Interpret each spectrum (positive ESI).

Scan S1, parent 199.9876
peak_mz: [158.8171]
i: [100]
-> Likely inorganic or metal-containing ion. A better scan would help confirm this. Retention time: 2849 s. CE 35.

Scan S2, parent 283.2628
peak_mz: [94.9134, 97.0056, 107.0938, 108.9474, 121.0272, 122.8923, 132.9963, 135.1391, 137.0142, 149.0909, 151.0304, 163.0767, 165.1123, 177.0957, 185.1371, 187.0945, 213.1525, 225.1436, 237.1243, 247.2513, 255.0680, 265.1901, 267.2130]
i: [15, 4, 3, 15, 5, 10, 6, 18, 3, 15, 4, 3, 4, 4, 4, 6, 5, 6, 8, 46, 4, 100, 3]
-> Ion formula probably C18H35O2+. Some main peaks are unassigned, so the spectrum may be mixed. Retention time: 2860 s. CE 35.

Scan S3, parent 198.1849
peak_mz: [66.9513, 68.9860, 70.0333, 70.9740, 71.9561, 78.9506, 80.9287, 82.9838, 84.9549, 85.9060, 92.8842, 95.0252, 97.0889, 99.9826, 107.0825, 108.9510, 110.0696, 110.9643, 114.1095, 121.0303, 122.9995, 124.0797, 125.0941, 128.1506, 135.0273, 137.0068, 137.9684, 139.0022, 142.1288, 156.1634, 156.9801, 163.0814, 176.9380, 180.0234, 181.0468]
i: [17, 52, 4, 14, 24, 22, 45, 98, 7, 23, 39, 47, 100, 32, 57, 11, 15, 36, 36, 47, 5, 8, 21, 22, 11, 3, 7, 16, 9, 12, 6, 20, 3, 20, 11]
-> Ion formula probably C12H24NO+. Some main peaks are unassigned, so the spectrum may be mixed. Retention time: 2865 s. CE 35.

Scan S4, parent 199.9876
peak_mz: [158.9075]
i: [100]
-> Likely inorganic or metal-containing ion. A better scan would help confirm this. Retention time: 2902 s. CE 35.

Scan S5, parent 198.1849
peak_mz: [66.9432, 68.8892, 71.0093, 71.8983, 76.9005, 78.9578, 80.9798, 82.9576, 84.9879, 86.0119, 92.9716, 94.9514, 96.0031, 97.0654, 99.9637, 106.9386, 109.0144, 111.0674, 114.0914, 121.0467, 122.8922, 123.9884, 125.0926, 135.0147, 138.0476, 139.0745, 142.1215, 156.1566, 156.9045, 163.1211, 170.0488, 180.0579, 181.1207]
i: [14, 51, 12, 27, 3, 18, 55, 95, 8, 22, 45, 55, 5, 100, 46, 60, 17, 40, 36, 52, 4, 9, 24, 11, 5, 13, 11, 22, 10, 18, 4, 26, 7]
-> Ion formula probably C12H24NO+. Some main peaks are unassigned, so the spectrum may be mixed. The spectrum may be mixed. Retention time: 2918 s. CE 35.

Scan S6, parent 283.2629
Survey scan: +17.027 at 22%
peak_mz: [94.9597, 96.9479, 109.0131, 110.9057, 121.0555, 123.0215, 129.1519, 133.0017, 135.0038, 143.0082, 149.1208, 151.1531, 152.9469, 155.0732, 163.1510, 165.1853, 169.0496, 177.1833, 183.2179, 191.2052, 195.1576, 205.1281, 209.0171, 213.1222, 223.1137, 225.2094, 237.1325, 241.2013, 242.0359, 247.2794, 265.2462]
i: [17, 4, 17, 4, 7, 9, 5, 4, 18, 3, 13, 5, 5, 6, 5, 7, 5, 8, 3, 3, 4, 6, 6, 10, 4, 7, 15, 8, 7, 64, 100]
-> Ion formula probably C18H35O2+. Some main peaks are unassigned, so the spectrum may be mixed. Retention time: 2920 s. CE 35.

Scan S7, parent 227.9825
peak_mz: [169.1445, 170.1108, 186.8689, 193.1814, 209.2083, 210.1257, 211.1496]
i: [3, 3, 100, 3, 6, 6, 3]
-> Likely inorganic or metal-containing ion. Retention time: 2929 s. CE 35.

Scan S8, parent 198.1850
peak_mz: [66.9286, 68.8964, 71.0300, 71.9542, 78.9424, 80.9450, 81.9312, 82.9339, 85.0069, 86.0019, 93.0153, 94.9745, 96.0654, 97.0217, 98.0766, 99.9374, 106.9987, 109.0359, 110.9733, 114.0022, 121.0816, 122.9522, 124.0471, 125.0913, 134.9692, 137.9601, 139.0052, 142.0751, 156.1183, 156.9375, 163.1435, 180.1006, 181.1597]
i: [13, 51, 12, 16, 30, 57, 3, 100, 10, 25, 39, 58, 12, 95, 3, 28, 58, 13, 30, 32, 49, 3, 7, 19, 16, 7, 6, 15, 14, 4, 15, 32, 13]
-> Precursor loses NH3 to 181.1597. Formula: undetermined. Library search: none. Retention time: 2945 s. CE 35.

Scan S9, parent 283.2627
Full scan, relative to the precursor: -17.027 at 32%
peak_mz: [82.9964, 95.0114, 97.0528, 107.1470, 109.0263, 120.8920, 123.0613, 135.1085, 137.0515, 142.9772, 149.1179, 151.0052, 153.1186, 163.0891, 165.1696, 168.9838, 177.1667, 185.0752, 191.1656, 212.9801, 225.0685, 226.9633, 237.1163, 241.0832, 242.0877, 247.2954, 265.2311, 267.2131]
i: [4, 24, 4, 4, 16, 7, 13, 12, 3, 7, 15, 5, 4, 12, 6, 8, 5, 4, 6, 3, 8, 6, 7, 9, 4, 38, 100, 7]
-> Ion formula probably C18H35O2+. A better scan would help confirm this. Some main peaks are unassigned, so the spectrum may be mixed. Retention time: 2950 s. CE 35.

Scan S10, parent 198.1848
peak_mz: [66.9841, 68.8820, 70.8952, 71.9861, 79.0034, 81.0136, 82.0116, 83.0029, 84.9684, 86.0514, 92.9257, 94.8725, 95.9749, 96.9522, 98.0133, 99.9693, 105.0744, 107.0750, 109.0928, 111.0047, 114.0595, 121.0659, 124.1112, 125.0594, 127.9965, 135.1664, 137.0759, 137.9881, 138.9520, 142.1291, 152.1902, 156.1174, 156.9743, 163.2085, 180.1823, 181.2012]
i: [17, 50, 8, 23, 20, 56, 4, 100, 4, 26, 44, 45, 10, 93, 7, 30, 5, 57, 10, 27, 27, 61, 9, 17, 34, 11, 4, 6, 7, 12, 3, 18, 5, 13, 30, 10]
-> Ion formula probably C12H24NO+. Some main peaks are unassigned, so the spectrum may be mixed. The spectrum may be mixed. Retention time: 2968 s. CE 35.

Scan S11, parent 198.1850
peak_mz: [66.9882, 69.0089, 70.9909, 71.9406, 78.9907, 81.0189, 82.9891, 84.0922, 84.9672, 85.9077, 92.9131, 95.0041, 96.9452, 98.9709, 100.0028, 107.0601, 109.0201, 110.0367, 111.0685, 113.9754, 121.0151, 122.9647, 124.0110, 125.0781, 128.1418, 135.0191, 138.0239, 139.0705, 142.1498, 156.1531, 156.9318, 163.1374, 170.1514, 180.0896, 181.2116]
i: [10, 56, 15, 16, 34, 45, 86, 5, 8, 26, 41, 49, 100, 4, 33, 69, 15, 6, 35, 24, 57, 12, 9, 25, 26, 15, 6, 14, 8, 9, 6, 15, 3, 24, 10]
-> Formula: undetermined. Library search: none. Retention time: 2996 s. CE 35.

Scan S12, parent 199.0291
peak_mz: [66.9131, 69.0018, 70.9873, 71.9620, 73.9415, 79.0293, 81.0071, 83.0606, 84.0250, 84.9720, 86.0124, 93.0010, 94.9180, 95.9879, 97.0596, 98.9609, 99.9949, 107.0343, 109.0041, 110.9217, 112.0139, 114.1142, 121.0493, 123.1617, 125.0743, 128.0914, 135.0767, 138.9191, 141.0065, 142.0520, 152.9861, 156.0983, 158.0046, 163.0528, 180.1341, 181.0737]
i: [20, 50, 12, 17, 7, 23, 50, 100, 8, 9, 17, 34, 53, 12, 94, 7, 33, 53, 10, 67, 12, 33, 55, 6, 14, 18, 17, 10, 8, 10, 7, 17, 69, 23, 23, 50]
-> Precursor loses HCl to 163.0528. Formula: undetermined. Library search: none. Retention time: 2996 s. CE 35.

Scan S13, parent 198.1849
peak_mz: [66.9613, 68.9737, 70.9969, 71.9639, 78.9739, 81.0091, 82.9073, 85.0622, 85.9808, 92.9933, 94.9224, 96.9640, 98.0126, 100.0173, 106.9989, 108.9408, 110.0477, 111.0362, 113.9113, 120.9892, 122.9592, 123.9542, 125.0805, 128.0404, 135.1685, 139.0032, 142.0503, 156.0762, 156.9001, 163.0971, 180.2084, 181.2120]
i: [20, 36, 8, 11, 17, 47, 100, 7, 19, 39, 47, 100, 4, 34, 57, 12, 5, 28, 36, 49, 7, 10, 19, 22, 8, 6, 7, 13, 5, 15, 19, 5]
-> Formula: undetermined. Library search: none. Retention time: 3021 s. CE 35.

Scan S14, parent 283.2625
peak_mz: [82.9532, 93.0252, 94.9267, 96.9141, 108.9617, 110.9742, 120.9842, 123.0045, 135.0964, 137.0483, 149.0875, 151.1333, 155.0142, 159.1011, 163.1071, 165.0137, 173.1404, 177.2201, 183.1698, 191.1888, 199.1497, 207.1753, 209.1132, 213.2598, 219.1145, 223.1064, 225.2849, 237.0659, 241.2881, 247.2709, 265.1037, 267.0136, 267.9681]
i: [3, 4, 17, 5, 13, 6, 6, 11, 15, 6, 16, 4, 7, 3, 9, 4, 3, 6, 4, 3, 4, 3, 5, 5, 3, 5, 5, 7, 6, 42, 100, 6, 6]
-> Ion formula probably C18H35O2+. A better scan would help confirm this. Some main peaks are unassigned, so the spectrum may be mixed. The spectrum may be mixed. Retention time: 3031 s. CE 35.

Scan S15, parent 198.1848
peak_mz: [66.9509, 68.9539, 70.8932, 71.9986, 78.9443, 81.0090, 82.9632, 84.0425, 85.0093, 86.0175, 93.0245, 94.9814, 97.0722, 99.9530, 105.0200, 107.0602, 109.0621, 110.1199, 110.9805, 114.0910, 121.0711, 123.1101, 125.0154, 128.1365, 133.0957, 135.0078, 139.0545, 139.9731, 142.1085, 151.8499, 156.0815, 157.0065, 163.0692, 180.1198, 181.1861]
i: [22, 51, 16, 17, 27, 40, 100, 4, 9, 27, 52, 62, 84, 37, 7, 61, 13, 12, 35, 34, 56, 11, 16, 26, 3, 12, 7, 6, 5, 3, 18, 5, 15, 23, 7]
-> Ion formula probably C12H24NO+. Some main peaks are unassigned, so the spectrum may be mixed. The spectrum may be mixed. Retention time: 3044 s. CE 35.

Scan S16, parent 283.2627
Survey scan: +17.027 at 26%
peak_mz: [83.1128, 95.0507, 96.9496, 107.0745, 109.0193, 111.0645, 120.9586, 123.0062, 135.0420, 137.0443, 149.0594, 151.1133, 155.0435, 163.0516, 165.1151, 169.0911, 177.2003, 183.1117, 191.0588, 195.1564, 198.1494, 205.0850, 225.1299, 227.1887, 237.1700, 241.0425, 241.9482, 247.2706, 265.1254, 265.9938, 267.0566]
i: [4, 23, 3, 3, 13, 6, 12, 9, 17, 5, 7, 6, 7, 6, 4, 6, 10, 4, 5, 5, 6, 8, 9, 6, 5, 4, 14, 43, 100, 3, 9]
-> Ion formula probably C18H35O2+. Some main peaks are unassigned, so the spectrum may be mixed. Retention time: 3053 s. CE 35.

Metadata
Acquired on: LTQ-FT (Thermo Fisher Scientific)
This injection: blank or medium control
Title: LC-MS analysis of parsley
